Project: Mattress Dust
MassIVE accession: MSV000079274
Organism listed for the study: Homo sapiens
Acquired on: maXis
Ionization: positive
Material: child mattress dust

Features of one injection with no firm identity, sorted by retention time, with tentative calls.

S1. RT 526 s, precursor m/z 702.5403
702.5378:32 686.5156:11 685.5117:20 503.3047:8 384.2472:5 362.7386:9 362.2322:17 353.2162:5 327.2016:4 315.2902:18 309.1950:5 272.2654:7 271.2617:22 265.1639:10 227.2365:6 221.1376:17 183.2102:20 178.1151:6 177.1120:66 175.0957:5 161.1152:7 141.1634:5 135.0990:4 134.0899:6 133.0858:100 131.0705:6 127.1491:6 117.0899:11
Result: [M+NH4]+ of C35H72O12; a weak lead is CCCCCCCCCCCCCOCCOCCOCCOCCOCCOCCOCCOCCOCCOCCOCCO or something close to it.
Assigned peaks: 117.0899 = C6H13O2+ | 127.1491 = C9H19+ | 131.0705 = C6H11O3+ | 133.0858 = C6H13O3+ | 141.1634 = C10H21+ | 175.0957 = C8H15O4+ | 183.2102 = C13H27+ | 221.1376 = C10H21O5+ | 227.2365 = C15H31O+ | 265.1639 = C12H25O6+ | 271.2617 = C17H35O2+ | 315.2902 = C19H39O3+ | 327.2016 = C14H31O8+ | 353.2162 = C16H33O8+ | 362.2322 = C21H32NO4+ | 503.3047 = C22H47O12+ | 685.5117 = C35H73O12+ (NH3 lost) | 702.5378 = precursor
Possible structures for C35H72O12 [M+NH4]+ (probability): CCCCCCCCCCCCCOCCOCCOCCOCCOCCOCCOCCOCCOCCOCCOCCO: 41% | CC(C)CCCCCCCCCCOCCOCCOCCOCCOCCOCCOCCOCCOCCOCCOCCO: 7% | something else: 52%

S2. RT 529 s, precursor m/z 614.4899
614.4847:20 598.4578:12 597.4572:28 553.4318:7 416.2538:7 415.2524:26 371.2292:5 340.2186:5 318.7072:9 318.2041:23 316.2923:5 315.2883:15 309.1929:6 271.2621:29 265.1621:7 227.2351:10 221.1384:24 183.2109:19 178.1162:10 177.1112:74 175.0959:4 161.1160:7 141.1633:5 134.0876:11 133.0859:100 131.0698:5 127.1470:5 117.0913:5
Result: Composition C31H68NO10+; not identified further. A better scan would help confirm this.
Assigned peaks: 117.0913 = C6H13O2+ | 127.1470 = C9H19+ | 131.0698 = C6H11O3+ | 133.0859 = C6H13O3+ | 141.1633 = C10H21+ | 161.1160 = C8H17O3+ | 175.0959 = C8H15O4+ | 183.2109 = C13H27+ | 221.1384 = C10H21O5+ | 227.2351 = C15H31O+ | 265.1621 = C12H25O6+ | 271.2621 = C17H35O2+ | 315.2883 = C19H39O3+ | 318.2041 = C19H28NO3+ | 371.2292 = C16H35O9+ | 415.2524 = C18H39O10+ | 553.4318 = C29H61O9+ (C2H7NO lost) | 597.4572 = C31H65O10+ (NH3 lost) | 614.4847 = precursor

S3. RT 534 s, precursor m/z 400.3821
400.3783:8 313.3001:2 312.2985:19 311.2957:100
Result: [M]+ of C24H50NO3; a weak lead is 2-hydroxyethyl-dimethyl-(2-octadecanoyloxyethyl)azanium, CCCCCCCCCCCCCCCCCC(=O)OCC[N+](C)(C)CCO or something close to it.
Assigned peaks: 311.2957 = C20H39O2+ (C4H11NO lost) | 400.3783 = precursor
Possible structures for C24H50NO3 [M]+ (probability): 2-hydroxyethyl-dimethyl-(2-octadecanoyloxyethyl)azanium, CCCCCCCCCCCCCCCCCC(=O)OCC[N+](C)(C)CCO: 59% | something else: 41%

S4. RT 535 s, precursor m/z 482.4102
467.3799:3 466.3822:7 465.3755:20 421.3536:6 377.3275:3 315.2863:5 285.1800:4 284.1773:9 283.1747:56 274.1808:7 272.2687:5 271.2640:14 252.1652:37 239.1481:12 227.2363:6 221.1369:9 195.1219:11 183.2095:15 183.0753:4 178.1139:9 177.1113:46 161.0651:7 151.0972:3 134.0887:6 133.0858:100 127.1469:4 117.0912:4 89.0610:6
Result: C25H56NO7+; most likely C25H52O7 as [M+NH4]+. No structure assigned.
Assigned peaks: 117.0912 = C6H13O2+ | 183.2095 = C13H27+ | 195.1219 = C8H19O5+ | 227.2363 = C15H31O+ | 239.1481 = C10H23O6+ | 283.1747 = C12H27O7+ | 421.3536 = C23H49O6+ (C2H7NO lost) | 465.3755 = C25H53O7+ (NH3 lost)
Possible structures for C25H52O7 [M+NH4]+ (probability): CCCCCCCCCCCCCOCCOCCOCCOCCOCCOCCO: 24% | CCCCCCCCCCCC(C)OCCOCCOCCOCCOCCOCCO (in silico): 8% | something else: 68%

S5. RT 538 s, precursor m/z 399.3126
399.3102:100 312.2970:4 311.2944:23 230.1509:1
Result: Best ion formula, uncertain: C21H44NaO5+. Another ion of the same compound would help confirm this.
Assigned peaks: 311.2944 = C20H39O2+ (CH5NaO3 lost) | 399.3102 = precursor

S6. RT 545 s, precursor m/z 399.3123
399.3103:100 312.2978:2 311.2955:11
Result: [M+Na]+ of C21H44O5; a weak lead is 2-[2-[2-(2-tridecan-7-yloxyethoxy)ethoxy]ethoxy]ethanol, CCCCCCC(CCCCCC)OCCOCCOCCOCCO or something close to it. Another ion of the same compound would help confirm this.
Assigned peaks: 311.2955 = C20H39O2+ (CH5NaO3 lost) | 399.3103 = precursor

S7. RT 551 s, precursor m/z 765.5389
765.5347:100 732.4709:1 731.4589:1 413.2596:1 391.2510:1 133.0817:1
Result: Best ion formula, uncertain: C38H78NaO13+. Another ion of the same compound would help confirm this.

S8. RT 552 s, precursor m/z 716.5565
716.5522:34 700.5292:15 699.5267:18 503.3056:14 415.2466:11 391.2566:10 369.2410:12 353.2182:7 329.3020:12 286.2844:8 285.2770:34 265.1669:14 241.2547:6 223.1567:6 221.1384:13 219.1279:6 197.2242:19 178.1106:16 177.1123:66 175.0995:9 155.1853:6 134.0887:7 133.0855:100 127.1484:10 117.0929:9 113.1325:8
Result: C36H78NO12+; most likely C36H74O12 as [M+NH4]+. No structure assigned. Likely class: Organooxygen compounds.
Assigned peaks: 113.1325 = C8H17+ | 127.1484 = C9H19+ | 133.0855 = C6H13O3+ | 197.2242 = C14H29+ | 221.1384 = C10H21O5+ | 241.2547 = C16H33O+ | 285.2770 = C18H37O2+ | 329.3020 = C20H41O3+ | 353.2182 = C16H33O8+ | 369.2410 = C24H33O3+ | 503.3056 = C22H47O12+ | 699.5267 = C36H75O12+ (NH3 lost) | 716.5522 = precursor
Possible structures for C36H74O12 [M+NH4]+ (probability): CCCCCCCCCCCCCCOCCOCCOCCOCCOCCOCCOCCOCCOCCOCCOCCO: 43% | something else: 57%

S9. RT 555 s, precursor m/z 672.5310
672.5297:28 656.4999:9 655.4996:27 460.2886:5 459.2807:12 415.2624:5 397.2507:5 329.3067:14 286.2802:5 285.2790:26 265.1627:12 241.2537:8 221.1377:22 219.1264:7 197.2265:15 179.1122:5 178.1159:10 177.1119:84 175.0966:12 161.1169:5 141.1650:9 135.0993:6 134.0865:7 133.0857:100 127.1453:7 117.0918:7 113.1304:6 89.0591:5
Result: [M+NH4]+ of C34H70O11; a weak lead is CCCCCCCCCCCCCCOCCOCCOCCOCCOCCOCCOCCOCCOCCOCCO or something close to it. Likely class: Organooxygen compounds.
Assigned peaks: 89.0591 = C4H9O2+ | 117.0918 = C6H13O2+ | 133.0857 = C6H13O3+ | 141.1650 = C10H21+ | 161.1169 = C8H17O3+ | 175.0966 = C8H15O4+ | 197.2265 = C14H29+ | 221.1377 = C10H21O5+ | 241.2537 = C16H33O+ | 265.1627 = C12H25O6+ | 285.2790 = C18H37O2+ | 329.3067 = C20H41O3+ | 459.2807 = C20H43O11+ | 655.4996 = C34H71O11+ (NH3 lost) | 656.4999 = C33H70NO11+ (CH4 lost) | 672.5297 = precursor
Possible structures for C34H70O11 [M+NH4]+ (probability): CCCCCCCCCCCCCCOCCOCCOCCOCCOCCOCCOCCOCCOCCOCCO: 51% | something else: 49%

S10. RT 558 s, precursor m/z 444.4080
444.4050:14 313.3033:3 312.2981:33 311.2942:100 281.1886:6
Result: Best ion formula, uncertain: C26H54NO4+.
Assigned peaks: 311.2942 = C20H39O2+ | 444.4050 = precursor
Possible structures for C26H54NO4 [M]+ (probability): CCCCCCCCCCCCCCCCCC(=O)OCC[N+](C)(C)CCOCCO (in silico): 11% | something else: 89%

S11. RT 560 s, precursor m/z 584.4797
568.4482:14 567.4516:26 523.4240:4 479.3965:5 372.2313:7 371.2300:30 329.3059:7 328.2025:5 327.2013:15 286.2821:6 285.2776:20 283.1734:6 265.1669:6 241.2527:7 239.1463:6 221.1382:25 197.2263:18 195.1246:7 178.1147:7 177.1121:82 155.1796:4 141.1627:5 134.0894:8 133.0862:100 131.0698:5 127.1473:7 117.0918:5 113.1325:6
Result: [M+NH4]+ of C30H62O9; a weak lead is CCCCCCCCCCCCCCOCCOCCOCCOCCOCCOCCOCCOCCO or something close to it.
Assigned peaks: 113.1325 = C8H17+ | 117.0918 = C6H13O2+ | 127.1473 = C9H19+ | 131.0698 = C6H11O3+ | 133.0862 = C6H13O3+ | 141.1627 = C10H21+ | 155.1796 = C11H23+ | 197.2263 = C14H29+ | 221.1382 = C10H21O5+ | 239.1463 = C10H23O6+ | 241.2527 = C16H33O+ | 283.1734 = C12H27O7+ | 285.2776 = C18H37O2+ | 327.2013 = C14H31O8+ | 371.2300 = C16H35O9+ | 479.3965 = C26H55O7+ | 523.4240 = C28H59O8+ (C2H7NO lost) | 567.4516 = C30H63O9+ (NH3 lost) | 568.4482 = C29H62NO9+ (CH4 lost)
Possible structures for C30H62O9 [M+NH4]+ (probability): CCCCCCCCCCCCCCOCCOCCOCCOCCOCCOCCOCCOCCO: 52% | something else: 48%

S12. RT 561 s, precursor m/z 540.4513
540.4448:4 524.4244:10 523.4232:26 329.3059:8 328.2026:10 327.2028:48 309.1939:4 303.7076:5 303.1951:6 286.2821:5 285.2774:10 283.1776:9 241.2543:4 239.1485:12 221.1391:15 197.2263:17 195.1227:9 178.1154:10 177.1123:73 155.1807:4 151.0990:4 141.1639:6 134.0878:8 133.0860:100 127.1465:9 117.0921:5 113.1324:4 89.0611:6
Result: C28H62NO8+; most likely C28H58O8 as [M+NH4]+. No structure assigned. A better scan would help confirm this.
Assigned peaks: 113.1324 = C8H17+ | 117.0921 = C6H13O2+ | 127.1465 = C9H19+ | 141.1639 = C10H21+ | 195.1227 = C8H19O5+ | 197.2263 = C14H29+ | 239.1485 = C10H23O6+ | 285.2774 = C18H37O2+ | 327.2028 = C14H31O8+ | 523.4232 = C28H59O8+ (NH3 lost) | 540.4448 = precursor
Possible structures for C28H58O8 [M+NH4]+ (probability): CCCCCCCCCCCCCCOCCOCCOCCOCCOCCOCCOCCO: 36% | something else: 64%

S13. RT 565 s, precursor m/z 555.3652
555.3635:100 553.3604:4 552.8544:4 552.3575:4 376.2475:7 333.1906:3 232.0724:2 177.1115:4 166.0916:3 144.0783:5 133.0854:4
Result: Composition C32H52NaO6+; not identified further. A better scan would help confirm this.

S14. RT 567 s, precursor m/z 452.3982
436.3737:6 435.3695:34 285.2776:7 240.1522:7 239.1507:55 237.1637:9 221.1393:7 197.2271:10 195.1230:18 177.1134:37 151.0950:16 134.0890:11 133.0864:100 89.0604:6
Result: [M+NH4]+ of C24H50O6; a weak lead is CCCCCCCCCCCCCCOCCOCCOCCOCCOCCO or something close to it. Likely class: Organooxygen compounds.
Assigned peaks: 151.0950 = C6H15O4+ | 195.1230 = C8H19O5+ | 197.2271 = C14H29+ | 239.1507 = C10H23O6+ | 435.3695 = C24H51O6+ (NH3 lost)
Possible structures for C24H50O6 [M+NH4]+ (probability): CCCCCCCCCCCCCCOCCOCCOCCOCCOCCO: 43% | CCCCCCCCCCCCC(C)OCCOCCOCCOCCOCCO (in silico): 5% | something else: 52%

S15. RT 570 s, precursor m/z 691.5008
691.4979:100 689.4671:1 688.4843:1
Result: Best ion formula, uncertain: C35H72NaO11+. A better scan would help confirm this.

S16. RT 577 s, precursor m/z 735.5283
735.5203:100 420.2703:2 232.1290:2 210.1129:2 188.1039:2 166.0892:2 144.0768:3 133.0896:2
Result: Best ion formula, uncertain: C37H76NaO12+. Another ion of the same compound would help confirm this.

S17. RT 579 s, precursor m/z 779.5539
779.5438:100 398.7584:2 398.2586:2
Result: C39H80NaO13+; most likely C39H80O13 as [M+Na]+. No structure assigned. Another ion of the same compound would help confirm this.

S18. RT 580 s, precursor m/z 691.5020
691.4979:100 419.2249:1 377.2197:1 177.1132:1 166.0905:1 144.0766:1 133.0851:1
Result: C35H72NaO11+; most likely C35H72O11 as [M+Na]+. No structure assigned.
Assigned peaks: 133.0851 = C6H13O3+ | 419.2249 = C18H36NaO9+ | 691.4979 = precursor
Possible structures for C35H72O11 [M+Na]+ (probability): CCCCCCCCCCCCCCCOCCOCCOCCOCCOCCOCCOCCOCCOCCOCCO: 45% | CCCCCCCCCCCCCOCCOCCOCCOCCOCCOCCOCCOCCOCCOCCOCC: 9% | CCCCCCCCCCCCOCC(C)OCC(C)OCC(C)OCCOCCOCCOCCOCCOCCOCCO: 5% | something else: 41%

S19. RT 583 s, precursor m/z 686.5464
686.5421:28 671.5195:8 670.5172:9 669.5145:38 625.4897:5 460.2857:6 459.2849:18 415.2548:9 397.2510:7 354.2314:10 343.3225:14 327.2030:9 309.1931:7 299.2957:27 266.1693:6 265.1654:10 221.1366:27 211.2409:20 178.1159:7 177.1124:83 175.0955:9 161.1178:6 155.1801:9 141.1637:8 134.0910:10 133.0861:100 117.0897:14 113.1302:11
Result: C35H76NO11+; most likely C35H72O11 as [M+NH4]+. No structure assigned. A better scan would help confirm this.
Assigned peaks: 117.0897 = C6H13O2+ | 133.0861 = C6H13O3+ | 141.1637 = C10H21+ | 155.1801 = C11H23+ | 161.1178 = C8H17O3+ | 175.0955 = C8H15O4+ | 211.2409 = C15H31+ | 221.1366 = C10H21O5+ | 265.1654 = C12H25O6+ | 299.2957 = C19H39O2+ | 327.2030 = C14H31O8+ | 343.3225 = C21H43O3+ | 354.2314 = C19H32NO5+ | 415.2548 = C18H39O10+ | 459.2849 = C20H43O11+ | 625.4897 = C33H69O10+ (C2H7NO lost) | 669.5145 = C35H73O11+ (NH3 lost) | 686.5421 = precursor
Possible structures for C35H72O11 [M+NH4]+ (probability): CCCCCCCCCCCCCCCOCCOCCOCCOCCOCCOCCOCCOCCOCCOCCO: 33% | something else: 67%
